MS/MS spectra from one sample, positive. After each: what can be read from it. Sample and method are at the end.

{"Title": 1, "PrecMz": 338.3418, "ChargeState": "1+", "mz_array": [100.0758, 107.0857, 109.1013, 111.0805, 111.1170, 114.0915, 121.1014, 123.0806, 123.1170, 125.0962, 125.1327, 128.1071, 135.1170, 149.1327, 163.1484, 209.0784, 233.8999, 255.9000, 256.2639, 303.3052, 321.3158, 338.3421], "intensity_array": [12, 11, 35, 17, 32, 21, 23, 13, 19, 14, 13, 13, 33, 27, 15, 26, 17, 18, 15, 51, 41, 100], "ann": ["C5H10NO+", "C8H11+", "C8H13+", "C7H11O+", "C8H15+", "C6H12NO+", "C9H13+", "C8H11O+", "C9H15+", "C8H13O+", "C9H17+", "C7H14NO+", "C10H15+", "C11H17+ (loss of C11H27NO)", "C12H19+ (loss of C10H25NO)", "", "", "", "C16H34NO+ (loss of C6H10)", "C22H39+ (loss of H2O + NH3)", "C22H41O+ (loss of NH3)", "C22H44NO+ (precursor)"]}
A weak lead: FA 22:1 amide, C22H43NO, [M+H]+. It comes off at 490 s.

{"Title": 2, "PrecMz": 415.2085, "ChargeState": "1+", "mz_array": [187.0601, 210.1127, 212.0921, 224.1283, 238.1077, 252.1233, 255.1341, 256.1182, 269.1497, 270.1339, 271.1370, 284.1132, 285.1165, 298.1288, 299.1323, 323.1969, 325.1760, 333.0897, 351.1920, 369.2025, 370.2061, 415.2092], "intensity_array": [13, 8, 6, 12, 52, 64, 15, 70, 7, 76, 6, 76, 6, 100, 9, 47, 28, 16, 16, 85, 11, 9], "ann": ["C8H11O5+", "C11H16NO3+", "C10H14NO4+", "C12H18NO3+ (loss of C7H13NO5)", "C12H16NO4+ (loss of C7H15NO4)", "C13H18NO4+ (loss of C6H13NO4)", "C12H19N2O4+ (loss of C7H12O4)", "C12H18NO5+ (loss of C7H13NO3)", "C13H21N2O4+ (loss of C6H10O4)", "C13H20NO5+ (loss of C6H11NO3)", "", "C13H18NO6+ (loss of C6H13NO2)", "", "C14H20NO6+ (loss of C5H11NO2)", "", "C17H27N2O4+ (loss of C2H4O4)", "C16H25N2O5+ (loss of C3H6O3)", "", "C18H27N2O5+ (loss of CH2O2 + H2O)", "C18H29N2O6+ (loss of CH2O2)", "", "C19H31N2O8+ (precursor)"]}
Likely formula C19H30N2O8 ([M+H]+, ion C19H31N2O8+). It comes off at 227 s.

{"Title": 3, "PrecMz": 482.2549, "ChargeState": "1+", "mz_array": [107.0856, 113.0597, 121.1014, 126.0220, 131.0856, 143.0857, 145.1011, 157.1013, 159.1169, 166.0861, 185.1326, 210.0762, 254.1389, 323.1597, 381.2062, 418.2381, 422.2321, 428.2227, 446.2321, 464.2433, 464.2830, 482.2560], "intensity_array": [18, 15, 14, 31, 16, 15, 13, 14, 13, 14, 13, 18, 21, 14, 20, 13, 14, 24, 25, 54, 24, 100], "ann": ["C8H11+", "C6H9O2+", "C9H13+", "", "C10H11+", "C11H11+", "C11H13+", "C12H13+", "C12H15+", "C9H12NO2+", "C14H17+", "C10H12NO4+", "C13H20NO4+", "", "C24H29O4+ (loss of C4H7NO2)", "C27H32NO3+ (loss of CH2O2 + H2O)", "C26H32NO4+ (loss of C2H4O2)", "C28H30NO3+ (loss of 3 H2O)", "C28H32NO4+ (loss of 2 H2O)", "C28H34NO5+ (loss of H2O)", "", "C28H36NO6+ (precursor)"]}
Tentative composition C28H36NO6+. A better scan would help confirm this. It comes off at 281 s.

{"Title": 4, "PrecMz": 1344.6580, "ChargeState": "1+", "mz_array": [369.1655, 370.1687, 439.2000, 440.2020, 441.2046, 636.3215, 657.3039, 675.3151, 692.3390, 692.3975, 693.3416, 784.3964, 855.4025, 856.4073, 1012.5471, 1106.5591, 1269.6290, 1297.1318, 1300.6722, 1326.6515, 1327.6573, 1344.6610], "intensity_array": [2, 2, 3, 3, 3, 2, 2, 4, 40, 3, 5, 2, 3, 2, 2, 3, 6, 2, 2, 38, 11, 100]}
Precursor loses H2O to 1326.6515, C2H5NO2 to 1269.6290. No formula scored well. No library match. It comes off at 351 s.

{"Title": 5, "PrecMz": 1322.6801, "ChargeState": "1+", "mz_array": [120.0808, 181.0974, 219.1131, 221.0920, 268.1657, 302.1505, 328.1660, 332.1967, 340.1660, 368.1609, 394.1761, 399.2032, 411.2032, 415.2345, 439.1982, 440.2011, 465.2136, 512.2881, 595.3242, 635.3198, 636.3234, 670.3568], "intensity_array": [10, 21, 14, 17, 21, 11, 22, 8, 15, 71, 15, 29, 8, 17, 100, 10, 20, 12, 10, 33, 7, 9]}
Fragments with one fitting formula: 120.0808 C8H10N+. No formula scored well. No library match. It comes off at 352 s.

{"Title": 6, "PrecMz": 385.3419, "ChargeState": "1+", "mz_array": [101.0599, 109.1013, 113.0597, 115.0755, 115.0868, 121.0622, 121.1013, 123.0417, 123.0805, 129.1024, 130.0864, 137.0577, 147.1129, 179.1042, 181.0840, 183.0631, 197.0784, 255.1205, 322.3109, 323.3144, 339.3374, 385.3430], "intensity_array": [2, 2, 3, 2, 3, 2, 2, 7, 5, 13, 24, 3, 23, 2, 2, 3, 3, 8, 59, 11, 2, 100], "ann": ["", "C8H13+", "C6H9O2+", "", "C5H11N2O+", "", "", "", "C8H11O+", "C6H13N2O+", "C6H12NO2+", "", "C6H15N2O2+", "", "", "", "", "", "C21H40NO+ (loss of CH5NO2)", "", "", "C22H45N2O3+ (precursor)"]}
Likely formula C22H44N2O3 ([M+H]+, ion C22H45N2O3+). It comes off at 421 s.
Chance of each structure for C22H44N2O3 [M+H]+: 2-amino-6-(hexadecanoylamino)hexanoic acid, CCCCCCCCCCCCCCCC(=O)NCCCCC(N)C(=O)O: 0.09 | Lys-C16:0, CCCCCCCCCCCCCCCC(=O)NC(CCCCN)C(=O)O: 0.04 | other: 0.87

{"Title": 7, "PrecMz": 282.2794, "ChargeState": "1+", "mz_array": [100.0758, 107.0856, 109.1013, 111.0806, 111.1170, 114.0915, 121.1013, 123.1169, 125.0962, 128.1071, 135.1169, 137.1326, 139.1119, 142.1229, 149.1327, 151.1484, 163.1483, 177.1639, 191.1796, 247.2424, 265.2529, 282.2795], "intensity_array": [12, 10, 24, 15, 24, 21, 23, 13, 12, 12, 29, 9, 10, 9, 27, 8, 17, 11, 11, 60, 43, 100], "ann": ["C5H10NO+ (loss of C13H26)", "C8H11+ (loss of C10H25NO)", "C8H13+ (loss of C10H23NO)", "C7H11O+ (loss of C11H25N)", "C8H15+ (loss of C10H21NO)", "C6H12NO+ (loss of C12H24)", "C9H13+ (loss of C9H23NO)", "C9H15+ (loss of C9H21NO)", "C8H13O+ (loss of C10H23N)", "C7H14NO+ (loss of C11H22)", "C10H15+ (loss of C8H21NO)", "C10H17+ (loss of C8H19NO)", "C9H15O+ (loss of C9H21N)", "C8H16NO+ (loss of C10H20)", "C11H17+ (loss of C7H19NO)", "C11H19+ (loss of C7H17NO)", "", "", "", "C18H31+ (loss of H2O + NH3)", "C18H33O+ (loss of NH3)", "C18H36NO+ (precursor)"]}
A weak lead: FA 18:1 amide, C18H35NO, [M+H]+. It comes off at 495 s.

{"Title": 8, "PrecMz": 415.2087, "ChargeState": "1+", "mz_array": [156.0657, 184.0603, 210.1124, 238.1076, 239.1114, 252.1233, 253.1270, 255.1343, 256.1181, 270.1338, 271.1373, 284.1132, 285.1166, 298.1288, 299.1322, 323.1969, 324.1997, 351.1920, 369.2024, 370.2057, 397.1968, 415.2097], "intensity_array": [3, 4, 5, 67, 4, 77, 6, 4, 48, 68, 6, 60, 5, 89, 10, 32, 5, 14, 100, 14, 3, 7], "ann": ["", "C8H10NO4+", "C11H16NO3+", "C12H16NO4+ (loss of C7H15NO4)", "", "C13H18NO4+ (loss of C6H13NO4)", "", "", "C12H18NO5+ (loss of C7H13NO3)", "C13H20NO5+ (loss of C6H11NO3)", "", "C13H18NO6+ (loss of C6H13NO2)", "", "C14H20NO6+ (loss of C5H11NO2)", "", "C17H27N2O4+ (loss of C2H4O4)", "", "C18H27N2O5+ (loss of CH2O2 + H2O)", "C18H29N2O6+ (loss of CH2O2)", "", "", "C19H31N2O8+ (precursor)"]}
Likely formula C19H30N2O8 ([M+H]+, ion C19H31N2O8+). It comes off at 216 s.

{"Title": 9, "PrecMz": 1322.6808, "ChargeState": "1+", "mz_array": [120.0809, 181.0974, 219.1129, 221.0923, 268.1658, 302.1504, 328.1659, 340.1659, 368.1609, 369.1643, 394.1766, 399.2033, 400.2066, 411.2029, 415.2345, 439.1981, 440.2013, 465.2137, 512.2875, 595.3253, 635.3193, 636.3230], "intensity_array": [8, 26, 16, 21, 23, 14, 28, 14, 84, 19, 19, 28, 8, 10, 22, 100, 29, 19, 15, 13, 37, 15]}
Fragments with one fitting formula: 120.0809 C8H10N+. No formula scored well. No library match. It comes off at 352 s.

{"Title": 10, "PrecMz": 463.2082, "ChargeState": "1+", "mz_array": [190.0863, 218.1177, 269.1497, 270.1128, 287.1394, 303.1705, 315.1342, 316.1187, 316.1374, 317.1217, 333.1448, 334.1483, 350.2054, 353.1865, 361.1396, 371.1967, 379.1504, 380.1536, 399.1918, 417.2024, 418.2059, 463.2076], "intensity_array": [4, 5, 5, 7, 6, 4, 27, 22, 4, 3, 100, 11, 2, 2, 5, 4, 84, 10, 7, 30, 6, 6], "ann": ["C11H12NO2+", "C13H16NO2+", "C13H21N2O4+ (loss of C10H10O4)", "C16H16NO3+ (loss of C7H15NO5)", "C16H19N2O3+ (loss of C7H12O5)", "C17H23N2O3+ (loss of C6H8O5)", "C17H19N2O4+ (loss of C6H12O4)", "C17H18NO5+ (loss of C6H13NO3)", "", "", "C17H21N2O5+ (loss of C6H10O3)", "", "", "", "C18H21N2O6+ (loss of C5H10O2)", "", "C18H23N2O7+ (loss of C5H8O)", "", "C22H27N2O5+ (loss of CH2O2 + H2O)", "C22H29N2O6+ (loss of CH2O2)", "", "C23H31N2O8+ (precursor)"]}
Likely formula C23H30N2O8 ([M+H]+, ion C23H31N2O8+). It comes off at 221 s.

{"Title": 11, "PrecMz": 415.2086, "ChargeState": "1+", "mz_array": [210.1130, 223.1446, 238.1077, 239.1111, 256.1181, 257.2229, 269.1498, 284.1132, 285.1168, 323.1970, 324.2003, 351.1921, 369.2025, 370.2059, 415.2106], "intensity_array": [2, 2, 84, 7, 4, 3, 10, 100, 8, 32, 3, 7, 67, 9, 3], "ann": ["", "", "C12H16NO4+ (loss of C7H15NO4)", "", "C12H18NO5+ (loss of C7H13NO3)", "", "C13H21N2O4+ (loss of C6H10O4)", "C13H18NO6+ (loss of C6H13NO2)", "", "C17H27N2O4+ (loss of C2H4O4)", "", "C18H27N2O5+ (loss of CH2O2 + H2O)", "C18H29N2O6+ (loss of CH2O2)", "", "C19H31N2O8+ (precursor)"]}
Likely formula C19H30N2O8 ([M+H]+, ion C19H31N2O8+). It comes off at 242 s.

{"Title": 12, "PrecMz": 482.2562, "ChargeState": "1+", "mz_array": [101.0598, 109.0647, 111.0804, 113.0597, 120.0809, 123.0804, 125.0600, 131.0703, 143.0858, 146.0966, 157.1015, 159.1170, 190.0863, 195.1167, 213.1272, 293.1650, 337.1553, 381.2060, 428.2214, 446.2332, 464.2430, 482.2544], "intensity_array": [10, 11, 9, 12, 100, 13, 11, 11, 10, 22, 10, 9, 22, 11, 10, 19, 29, 12, 9, 13, 25, 52], "ann": ["C5H9O2+", "C7H9O+", "C7H11O+", "C6H9O2+", "C8H10N+", "C8H11O+", "C7H9O2+", "C6H11O3+", "C11H11+", "C10H12N+", "C12H13+", "C12H15+", "C11H12NO2+", "C15H15+", "C15H17O+", "", "", "C24H29O4+ (loss of C4H7NO2)", "C28H30NO3+ (loss of 3 H2O)", "C28H32NO4+ (loss of 2 H2O)", "C28H34NO5+ (loss of H2O)", "C28H36NO6+ (precursor)"]}
Tentative composition C28H36NO6+. A better scan would help confirm this. It comes off at 319 s.

{"Title": 13, "PrecMz": 482.2552, "ChargeState": "1+", "mz_array": [101.0599, 105.0700, 109.0649, 111.0804, 113.0598, 115.0755, 119.0857, 121.1012, 123.0805, 131.0703, 131.0856, 135.0441, 143.0855, 157.1014, 159.1169, 171.1169, 183.1167, 381.2060, 428.2220, 446.2340, 464.2435, 482.2542], "intensity_array": [25, 23, 33, 14, 20, 26, 17, 20, 19, 19, 14, 68, 15, 19, 13, 21, 16, 13, 14, 25, 64, 100], "ann": ["C5H9O2+", "C8H9+", "C7H9O+", "C7H11O+", "C6H9O2+", "C6H11O2+", "C9H11+", "C9H13+", "C8H11O+", "C6H11O3+", "C10H11+", "C8H7O2+", "C11H11+", "C12H13+", "C12H15+", "C13H15+", "C14H15+", "C24H29O4+ (loss of C4H7NO2)", "C28H30NO3+ (loss of 3 H2O)", "C28H32NO4+ (loss of 2 H2O)", "C28H34NO5+ (loss of H2O)", "C28H36NO6+ (precursor)"]}
Tentative composition C28H36NO6+. Another ion of the same compound would help confirm this. It comes off at 292 s.

{"Title": 14, "PrecMz": 377.1713, "ChargeState": "1+", "mz_array": [120.0809, 121.0842, 130.0501, 138.0914, 141.1023, 166.0865, 167.0898, 169.0973, 182.1178, 184.0970, 198.0761, 200.0742, 211.1080, 212.0920, 212.1113, 228.1233, 229.1552, 246.0799, 330.1339, 331.1342, 359.1606, 360.1640], "intensity_array": [100, 16, 5, 5, 6, 45, 10, 16, 11, 46, 7, 5, 60, 54, 14, 12, 4, 8, 10, 7, 36, 6], "ann": ["C8H10N+", "", "C5H8NO3+", "C8H12NO+", "C7H13N2O+", "C9H12NO2+", "", "C8H13N2O2+", "C10H16NO2+ (loss of C9H9NO4)", "C9H14NO3+ (loss of C10H11NO3)", "C9H12NO4+ (loss of C10H13NO2)", "", "C10H15N2O3+ (loss of C9H10O3)", "C10H14NO4+ (loss of C9H11NO2)", "", "C11H18NO4+ (loss of C8H7NO2)", "C11H21N2O3+ (loss of C8H4O3)", "", "C18H20NO5+ (loss of CH5NO)", "", "C19H23N2O5+ (loss of H2O)", ""]}
Likely formula C19H24N2O6 ([M+H]+, ion C19H25N2O6+). It comes off at 219 s.

{"Title": 15, "PrecMz": 449.1927, "ChargeState": "1+", "mz_array": [120.0809, 166.0864, 178.0865, 210.1126, 238.1077, 239.1115, 256.1183, 257.1214, 273.1350, 284.1132, 285.1166, 286.1071, 289.1550, 291.1707, 303.1333, 332.1128, 339.1706, 357.1810, 385.1761, 403.1869, 404.1902, 449.1944], "intensity_array": [9, 4, 10, 4, 77, 4, 100, 7, 4, 93, 7, 2, 3, 3, 2, 3, 2, 7, 5, 29, 4, 4], "ann": ["C8H10N+", "C9H12NO2+", "C10H12NO2+", "", "C12H16NO4+", "", "C12H18NO5+ (loss of C10H11NO3)", "", "", "C13H18NO6+ (loss of C9H11NO2)", "", "", "", "", "", "", "", "C20H25N2O4+ (loss of C2H4O4)", "C21H25N2O5+ (loss of CH2O2 + H2O)", "C21H27N2O6+ (loss of CH2O2)", "", "C22H29N2O8+ (precursor)"]}
Likely formula C22H28N2O8 ([M+H]+, ion C22H29N2O8+). It comes off at 229 s.

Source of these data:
Species: Streptomyces sp. BK387
Instrument: Q Exactive
Material: culture supernatant
Strain: Streptomyces sp. BK387
Medium: R2A
Method: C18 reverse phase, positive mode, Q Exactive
Extract: methanol-water (1:1)
Dataset: Populus trees 153 microbial isolates
Repository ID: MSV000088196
